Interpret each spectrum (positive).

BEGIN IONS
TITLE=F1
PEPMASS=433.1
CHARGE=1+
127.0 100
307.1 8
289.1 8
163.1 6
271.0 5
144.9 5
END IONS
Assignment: Tentative composition C18H25O12+. This spectrum alone may not be enough to confirm it. Retention 1111 s. Energy setting: 35.

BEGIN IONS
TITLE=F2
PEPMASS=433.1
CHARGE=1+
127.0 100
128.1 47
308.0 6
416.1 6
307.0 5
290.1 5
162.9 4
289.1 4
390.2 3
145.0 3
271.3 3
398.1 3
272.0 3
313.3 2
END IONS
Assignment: Tentative composition C18H25O12+. This spectrum alone may not be enough to confirm it. Retention 1111 s. Energy setting: 35.

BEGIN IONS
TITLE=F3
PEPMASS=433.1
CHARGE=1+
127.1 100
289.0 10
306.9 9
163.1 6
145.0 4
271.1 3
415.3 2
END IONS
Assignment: Tentative composition C18H25O12+. This spectrum alone may not be enough to confirm it. Retention 1112 s. Energy setting: 35.

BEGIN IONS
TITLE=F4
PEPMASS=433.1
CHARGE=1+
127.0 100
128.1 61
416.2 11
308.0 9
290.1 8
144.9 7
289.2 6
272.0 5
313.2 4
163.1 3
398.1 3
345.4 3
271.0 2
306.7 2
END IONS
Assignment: Tentative composition C18H25O12+. This spectrum alone may not be enough to confirm it. Retention 1113 s. Energy setting: 35.

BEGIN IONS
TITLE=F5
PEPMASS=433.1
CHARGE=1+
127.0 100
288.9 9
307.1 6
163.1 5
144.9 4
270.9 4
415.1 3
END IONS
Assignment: Tentative composition C18H25O12+. This spectrum alone may not be enough to confirm it. Retention 1114 s. Energy setting: 35.

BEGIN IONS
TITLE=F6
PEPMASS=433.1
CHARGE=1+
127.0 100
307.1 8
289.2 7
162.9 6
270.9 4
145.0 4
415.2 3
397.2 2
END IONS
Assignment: Tentative composition C18H25O12+. This spectrum alone may not be enough to confirm it. Retention 1115 s. Energy setting: 35.

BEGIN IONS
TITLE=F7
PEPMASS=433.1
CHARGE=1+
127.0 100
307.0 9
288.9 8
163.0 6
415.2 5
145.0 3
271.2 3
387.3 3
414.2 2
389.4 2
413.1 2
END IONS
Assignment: Tentative composition C18H25O12+. This spectrum alone may not be enough to confirm it. Retention 1117 s. Energy setting: 35.

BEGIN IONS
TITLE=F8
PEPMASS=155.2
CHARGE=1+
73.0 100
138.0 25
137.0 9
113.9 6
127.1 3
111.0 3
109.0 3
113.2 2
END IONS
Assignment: Tentative composition C9H19N2+. This spectrum alone may not be enough to confirm it. Retention 1119 s. Energy setting: 35.

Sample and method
Listed for the study as a whole: Medicago truncatula, blank sample
MS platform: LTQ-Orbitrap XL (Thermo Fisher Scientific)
Sample metadata: treatment: 34S-labeled; tissue: shoot; organism: Medicago truncatula; cultivar: Jemalong A17
Data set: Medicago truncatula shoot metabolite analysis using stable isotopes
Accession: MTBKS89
